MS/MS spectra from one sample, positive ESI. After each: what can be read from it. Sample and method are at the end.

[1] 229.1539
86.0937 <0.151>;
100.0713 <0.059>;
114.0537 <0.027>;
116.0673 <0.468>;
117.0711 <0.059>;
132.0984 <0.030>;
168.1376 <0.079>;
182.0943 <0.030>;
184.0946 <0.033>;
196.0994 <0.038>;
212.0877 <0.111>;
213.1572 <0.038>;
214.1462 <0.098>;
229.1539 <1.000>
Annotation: Composition C11H21N2O3+; not identified further. A better scan would help confirm this. Elutes at 2.0 min.

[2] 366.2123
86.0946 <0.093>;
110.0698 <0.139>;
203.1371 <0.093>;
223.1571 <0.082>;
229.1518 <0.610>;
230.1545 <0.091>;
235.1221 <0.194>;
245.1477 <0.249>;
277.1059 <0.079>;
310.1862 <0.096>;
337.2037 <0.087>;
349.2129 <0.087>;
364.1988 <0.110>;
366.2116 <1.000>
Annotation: Best ion formula, uncertain: C17H28N5O4+. Elutes at 2.0 min.

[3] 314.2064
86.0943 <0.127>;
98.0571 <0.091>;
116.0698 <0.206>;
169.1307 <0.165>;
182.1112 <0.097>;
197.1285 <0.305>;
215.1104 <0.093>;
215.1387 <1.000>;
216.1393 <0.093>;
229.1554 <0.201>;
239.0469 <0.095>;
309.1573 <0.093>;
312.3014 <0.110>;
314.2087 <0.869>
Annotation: C15H28N3O4+; most likely C15H27N3O4 as [M+H]+. No structure assigned. Elutes at 2.0 min.
Structure candidates for C15H27N3O4 [M+H]+, most likely first: Val-Pro-Val, CC(C)C(N)C(=O)N1CCCC1C(=O)NC(C(=O)O)C(C)C, p=38%; CCOC(=O)C(C)NC(=O)C1CCCN1C(=O)C(N)C(C)C (in silico), p=3%; none of these, p=59%
Peaks: 116.0698: C5H10NO2+; 197.1285: C10H17N2O2+; 215.1387: C10H19N2O3+; 229.1554: C11H21N2O3+; 314.2087: precursor

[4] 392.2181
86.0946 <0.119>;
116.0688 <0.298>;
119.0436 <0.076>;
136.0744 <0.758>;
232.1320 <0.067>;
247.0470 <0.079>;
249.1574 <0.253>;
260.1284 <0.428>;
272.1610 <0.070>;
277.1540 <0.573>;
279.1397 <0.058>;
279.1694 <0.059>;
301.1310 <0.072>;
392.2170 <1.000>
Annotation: Best ion formula, uncertain: C20H30N3O5+. Elutes at 2.2 min.
Structure candidates for C20H29N3O5 [M+H]+, most likely first: Leu-Tyr-Pro, CC(C)CC(N)C(=O)NC(Cc1ccc(O)cc1)C(=O)N1CCCC1C(=O)O, p=20%; Ile-Tyr-Pro, CCC(C)C(N)C(=O)NC(Cc1ccc(O)cc1)C(=O)N1CCCC1C(=O)O, p=10%; Tyr-Ile-Pro, CCC(C)C(NC(=O)C(N)Cc1ccc(O)cc1)C(=O)N1CCCC1C(=O)O, p=7%; Tyr-Leu-Pro, CC(C)CC(NC(=O)C(N)Cc1ccc(O)cc1)C(=O)N1CCCC1C(=O)O, p=5%; none of these, p=58%
Peaks: 232.1320: C14H18NO2+; 247.0470: C12H9NO5+•; 260.1284: C15H18NO3+; 272.1610: C12H22N3O4+; 277.1540: C15H21N2O3+; 279.1694: C15H23N2O3+; 392.2170: precursor

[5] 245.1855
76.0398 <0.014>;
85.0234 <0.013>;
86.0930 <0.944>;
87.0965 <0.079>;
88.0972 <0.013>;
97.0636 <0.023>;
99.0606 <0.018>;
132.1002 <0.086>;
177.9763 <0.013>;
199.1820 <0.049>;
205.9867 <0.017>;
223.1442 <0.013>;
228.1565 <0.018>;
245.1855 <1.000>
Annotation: Composition C12H25N2O3+; not identified further. A better scan would help confirm this. Elutes at 2.2 min.

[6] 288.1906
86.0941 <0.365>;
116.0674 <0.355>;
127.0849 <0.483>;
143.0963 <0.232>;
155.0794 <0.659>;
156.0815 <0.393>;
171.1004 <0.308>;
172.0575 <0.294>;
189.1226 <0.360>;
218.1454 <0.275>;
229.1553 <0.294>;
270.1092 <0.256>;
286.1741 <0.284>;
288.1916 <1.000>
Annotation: Composition C13H26N3O4+; not identified further. A better scan would help confirm this. Elutes at 1.9 min.

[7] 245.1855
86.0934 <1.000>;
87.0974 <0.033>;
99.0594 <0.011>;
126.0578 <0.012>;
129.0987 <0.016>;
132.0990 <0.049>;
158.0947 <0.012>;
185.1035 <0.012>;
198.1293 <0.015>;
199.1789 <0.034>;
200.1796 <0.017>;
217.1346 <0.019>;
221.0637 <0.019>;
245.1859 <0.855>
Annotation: Composition C12H25N2O3+; not identified further. A better scan would help confirm this. Some main peaks are unassigned, so the spectrum may be mixed. Elutes at 2.2 min.

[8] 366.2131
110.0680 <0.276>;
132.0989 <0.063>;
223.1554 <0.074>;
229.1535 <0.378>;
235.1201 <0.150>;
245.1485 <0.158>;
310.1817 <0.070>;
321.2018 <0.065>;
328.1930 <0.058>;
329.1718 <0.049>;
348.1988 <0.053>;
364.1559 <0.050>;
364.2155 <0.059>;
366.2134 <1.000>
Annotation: Best ion formula, uncertain: C17H28N5O4+. Elutes at 2.0 min.

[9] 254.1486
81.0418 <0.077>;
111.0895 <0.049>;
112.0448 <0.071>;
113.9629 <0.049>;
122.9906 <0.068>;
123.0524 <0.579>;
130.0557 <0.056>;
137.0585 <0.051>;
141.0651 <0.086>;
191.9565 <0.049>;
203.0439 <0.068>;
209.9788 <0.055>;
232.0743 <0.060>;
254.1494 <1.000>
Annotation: Composition C12H20N3O3+; not identified further. A better scan would help confirm this. Elutes at 2.1 min.

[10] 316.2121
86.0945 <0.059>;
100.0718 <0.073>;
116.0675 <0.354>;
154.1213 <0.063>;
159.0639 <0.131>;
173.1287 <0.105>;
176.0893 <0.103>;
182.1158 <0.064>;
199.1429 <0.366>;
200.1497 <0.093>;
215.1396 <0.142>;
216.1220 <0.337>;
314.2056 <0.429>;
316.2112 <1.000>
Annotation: Best ion formula, uncertain: C16H30NO5+. A better scan would help confirm this. Elutes at 2.1 min.

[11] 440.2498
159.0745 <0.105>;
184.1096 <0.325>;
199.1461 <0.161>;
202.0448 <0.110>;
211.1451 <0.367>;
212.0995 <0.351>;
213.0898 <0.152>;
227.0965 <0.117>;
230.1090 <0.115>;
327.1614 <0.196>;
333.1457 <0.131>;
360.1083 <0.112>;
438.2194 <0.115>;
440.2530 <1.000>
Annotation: C20H34N5O6+; most likely C20H33N5O6 as [M+H]+. No structure assigned. A better scan would help confirm this. Elutes at 2.0 min.
Peaks: 202.0448: C6H8N3O5+; 211.1451: C11H19N2O2+; 333.1457: C17H21N2O5+; 440.2530: precursor

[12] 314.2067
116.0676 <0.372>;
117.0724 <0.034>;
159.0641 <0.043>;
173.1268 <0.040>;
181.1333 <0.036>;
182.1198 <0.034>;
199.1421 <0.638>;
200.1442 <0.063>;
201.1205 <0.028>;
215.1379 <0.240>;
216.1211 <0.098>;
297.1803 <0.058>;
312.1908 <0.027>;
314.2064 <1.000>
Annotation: Best ion formula, uncertain: C15H28N3O4+. A better scan would help confirm this. Elutes at 2.1 min.

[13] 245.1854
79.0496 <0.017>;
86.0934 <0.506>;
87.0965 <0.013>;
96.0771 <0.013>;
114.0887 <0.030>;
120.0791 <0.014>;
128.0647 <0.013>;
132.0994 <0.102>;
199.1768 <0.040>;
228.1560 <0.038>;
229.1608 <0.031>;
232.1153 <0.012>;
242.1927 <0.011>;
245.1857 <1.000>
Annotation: Composition C12H25N2O3+; not identified further. A better scan would help confirm this. Elutes at 2.2 min.

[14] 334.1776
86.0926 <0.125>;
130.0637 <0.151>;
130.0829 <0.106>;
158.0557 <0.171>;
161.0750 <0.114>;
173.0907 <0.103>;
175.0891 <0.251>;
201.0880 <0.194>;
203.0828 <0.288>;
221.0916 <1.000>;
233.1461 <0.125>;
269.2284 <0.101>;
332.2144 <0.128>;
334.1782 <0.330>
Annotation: Best ion formula, uncertain: C17H24N3O4+. A better scan would help confirm this. Elutes at 2.0 min.

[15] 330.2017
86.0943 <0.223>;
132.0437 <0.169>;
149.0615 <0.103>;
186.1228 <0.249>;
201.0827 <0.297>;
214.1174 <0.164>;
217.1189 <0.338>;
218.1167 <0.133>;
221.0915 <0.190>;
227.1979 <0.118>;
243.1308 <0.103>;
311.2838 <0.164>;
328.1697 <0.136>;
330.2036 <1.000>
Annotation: Composition C15H28N3O5+; not identified further. A better scan would help confirm this. Elutes at 2.0 min.

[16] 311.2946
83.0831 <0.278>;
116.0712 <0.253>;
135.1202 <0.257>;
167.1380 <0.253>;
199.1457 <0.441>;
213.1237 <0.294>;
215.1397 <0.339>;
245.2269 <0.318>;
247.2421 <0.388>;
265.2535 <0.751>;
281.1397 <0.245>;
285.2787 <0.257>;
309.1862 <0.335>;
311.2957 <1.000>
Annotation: A weak lead: FA 18:1 ethyl ester, C20H38O2, [M+H]+. Some main peaks are unassigned, so the spectrum may be mixed. Elutes at 2.2 min.

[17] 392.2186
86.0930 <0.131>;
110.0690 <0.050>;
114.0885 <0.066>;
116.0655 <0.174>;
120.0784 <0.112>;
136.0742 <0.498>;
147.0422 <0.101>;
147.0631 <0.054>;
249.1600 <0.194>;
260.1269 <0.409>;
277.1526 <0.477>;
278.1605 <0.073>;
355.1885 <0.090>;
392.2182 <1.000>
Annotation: Composition C20H30N3O5+; not identified further. A better scan would help confirm this. Elutes at 2.2 min.

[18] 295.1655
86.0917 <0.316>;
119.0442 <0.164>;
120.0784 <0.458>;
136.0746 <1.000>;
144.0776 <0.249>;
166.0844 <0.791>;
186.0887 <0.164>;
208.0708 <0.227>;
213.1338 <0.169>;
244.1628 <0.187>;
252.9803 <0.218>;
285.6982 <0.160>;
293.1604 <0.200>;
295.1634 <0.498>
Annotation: Tentatively H-Leu-Tyr-OH, CC(C)CC(N)C(=O)NC(Cc1ccc(O)cc1)C(=O)O or a related isomer (C15H22N2O4, [M+H]+). Elutes at 2.1 min.

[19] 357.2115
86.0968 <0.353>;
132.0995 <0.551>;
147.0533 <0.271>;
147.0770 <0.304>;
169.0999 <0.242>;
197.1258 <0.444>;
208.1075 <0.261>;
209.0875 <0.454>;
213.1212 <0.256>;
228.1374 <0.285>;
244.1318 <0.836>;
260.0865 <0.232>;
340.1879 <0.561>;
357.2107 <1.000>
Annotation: C16H29N4O5+; most likely C16H28N4O5 as [M+H]+. No structure assigned. A better scan would help confirm this. Elutes at 2.0 min.
Peaks: 86.0968: C5H12N+; 147.0770: C5H11N2O3+; 208.1075: C10H14N3O2+; 209.0875: C5H13N4O5+; 228.1374: C15H18NO+; 340.1879: C16H26N3O5+; 357.2107: precursor

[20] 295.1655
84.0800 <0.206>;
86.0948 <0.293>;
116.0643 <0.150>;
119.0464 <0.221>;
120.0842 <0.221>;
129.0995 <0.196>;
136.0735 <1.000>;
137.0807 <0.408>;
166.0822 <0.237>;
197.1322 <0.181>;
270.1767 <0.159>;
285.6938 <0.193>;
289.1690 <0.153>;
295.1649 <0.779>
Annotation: Tentatively H-Tyr-Leu-OH, CC(C)CC(NC(=O)C(N)Cc1ccc(O)cc1)C(=O)O or a related isomer (C15H22N2O4, [M+H]+). Elutes at 2.1 min.

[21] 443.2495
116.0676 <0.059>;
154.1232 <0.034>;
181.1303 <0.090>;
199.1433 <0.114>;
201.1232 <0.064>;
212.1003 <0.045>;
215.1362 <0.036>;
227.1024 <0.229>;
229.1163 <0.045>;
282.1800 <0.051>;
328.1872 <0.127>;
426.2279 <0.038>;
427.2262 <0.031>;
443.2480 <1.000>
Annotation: C20H35N4O7+; most likely C20H34N4O7 as [M+H]+. No structure assigned. Elutes at 2.1 min.
Peaks: 154.1232: C9H16NO+; 181.1303: C5H17N4O3+; 199.1433: C10H19N2O2+; 201.1232: C9H17N2O3+; 227.1024: C10H15N2O4+; 282.1800: C14H24N3O3+; 328.1872: C15H26N3O5+; 443.2480: precursor

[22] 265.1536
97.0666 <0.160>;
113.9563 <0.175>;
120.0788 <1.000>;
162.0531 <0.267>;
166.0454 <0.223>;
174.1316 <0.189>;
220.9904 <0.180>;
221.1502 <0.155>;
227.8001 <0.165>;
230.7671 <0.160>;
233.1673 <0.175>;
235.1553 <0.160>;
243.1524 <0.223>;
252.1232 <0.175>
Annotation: Composition C14H21N2O3+; not identified further. A better scan would help confirm this. Elutes at 2.2 min.

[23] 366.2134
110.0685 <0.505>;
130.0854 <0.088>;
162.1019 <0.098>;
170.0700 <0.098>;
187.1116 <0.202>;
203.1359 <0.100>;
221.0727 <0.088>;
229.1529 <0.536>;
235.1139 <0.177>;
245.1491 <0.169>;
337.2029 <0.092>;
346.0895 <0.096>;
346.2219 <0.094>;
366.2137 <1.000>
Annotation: Best ion formula, uncertain: C17H28N5O4+. Elutes at 2.0 min.

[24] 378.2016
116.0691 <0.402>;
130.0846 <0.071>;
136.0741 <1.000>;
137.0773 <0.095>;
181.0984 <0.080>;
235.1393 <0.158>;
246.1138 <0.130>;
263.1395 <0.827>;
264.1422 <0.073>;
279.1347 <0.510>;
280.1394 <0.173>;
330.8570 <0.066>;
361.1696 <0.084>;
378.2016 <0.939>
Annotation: Best ion formula, uncertain: C19H28N3O5+. A better scan would help confirm this. Elutes at 2.1 min.

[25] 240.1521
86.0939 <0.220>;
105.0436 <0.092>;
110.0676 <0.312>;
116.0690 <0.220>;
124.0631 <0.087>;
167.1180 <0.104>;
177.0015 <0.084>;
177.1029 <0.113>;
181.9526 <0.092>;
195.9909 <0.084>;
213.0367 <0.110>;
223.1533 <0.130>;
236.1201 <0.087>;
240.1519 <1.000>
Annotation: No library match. Formula: undetermined. Elutes at 2.1 min.

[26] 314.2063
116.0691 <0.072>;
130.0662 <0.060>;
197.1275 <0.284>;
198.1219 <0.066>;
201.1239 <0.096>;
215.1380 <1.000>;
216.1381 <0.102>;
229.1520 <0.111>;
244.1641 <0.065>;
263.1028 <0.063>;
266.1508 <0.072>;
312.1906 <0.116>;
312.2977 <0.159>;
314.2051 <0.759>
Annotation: Best ion formula, uncertain: C15H28N3O4+. Elutes at 2.0 min.
Structure candidates for C15H27N3O4 [M+H]+, most likely first: Val-Pro-Val, CC(C)C(N)C(=O)N1CCCC1C(=O)NC(C(=O)O)C(C)C, p=35%; none of these, p=65%
Peaks: 197.1275: C10H17N2O2+; 201.1239: C9H17N2O3+; 215.1380: C10H19N2O3+; 216.1381: C14H18NO+; 244.1641: C11H22N3O3+; 266.1508: C13H20N3O3+; 314.2051: precursor

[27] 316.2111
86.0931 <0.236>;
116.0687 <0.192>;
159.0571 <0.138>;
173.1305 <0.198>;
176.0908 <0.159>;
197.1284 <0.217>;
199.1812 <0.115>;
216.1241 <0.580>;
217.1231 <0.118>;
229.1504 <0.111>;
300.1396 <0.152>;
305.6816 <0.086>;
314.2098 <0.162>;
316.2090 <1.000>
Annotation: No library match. Formula: undetermined. Elutes at 2.1 min.

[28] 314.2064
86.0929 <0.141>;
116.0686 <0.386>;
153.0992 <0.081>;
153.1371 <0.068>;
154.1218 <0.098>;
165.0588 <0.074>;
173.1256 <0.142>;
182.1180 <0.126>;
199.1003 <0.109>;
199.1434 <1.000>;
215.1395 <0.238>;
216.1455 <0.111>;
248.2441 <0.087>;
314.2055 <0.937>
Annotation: Best ion formula, uncertain: C15H28N3O4+. Elutes at 2.2 min.
Peaks: 154.1218: C9H16NO+; 182.1180: C10H16NO2+; 199.1003: C13H13NO+•; 199.1434: C10H19N2O2+; 215.1395: C10H19N2O3+; 314.2055: precursor

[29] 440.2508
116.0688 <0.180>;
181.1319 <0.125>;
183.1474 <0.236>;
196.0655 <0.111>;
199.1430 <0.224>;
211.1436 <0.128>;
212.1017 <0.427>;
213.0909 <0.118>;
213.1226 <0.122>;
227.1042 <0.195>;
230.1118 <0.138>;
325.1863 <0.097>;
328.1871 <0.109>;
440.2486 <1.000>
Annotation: C20H34N5O6+; most likely C20H33N5O6 as [M+H]+. No structure assigned. A better scan would help confirm this. Elutes at 2.1 min.
Peaks: 181.1319: C8H15N5+•; 211.1436: C11H19N2O2+; 212.1017: C9H14N3O3+; 213.0909: C14H13O2+; 213.1226: C10H17N2O3+; 227.1042: C13H13N3O+•; 325.1863: C15H25N4O4+; 328.1871: C15H26N3O5+; 440.2486: precursor

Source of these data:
Species: Mus musculus
Acquired on: maXis
Treatment: high-fat diet
Extract: ethanol-water (9:1)
Antibiotics: none
Method: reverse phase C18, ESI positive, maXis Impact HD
Strain: C57Bl/6
Genotype: Iga knockout
Time: 11 months
Material: feces
Health: NASH, HCC, no IgA
Data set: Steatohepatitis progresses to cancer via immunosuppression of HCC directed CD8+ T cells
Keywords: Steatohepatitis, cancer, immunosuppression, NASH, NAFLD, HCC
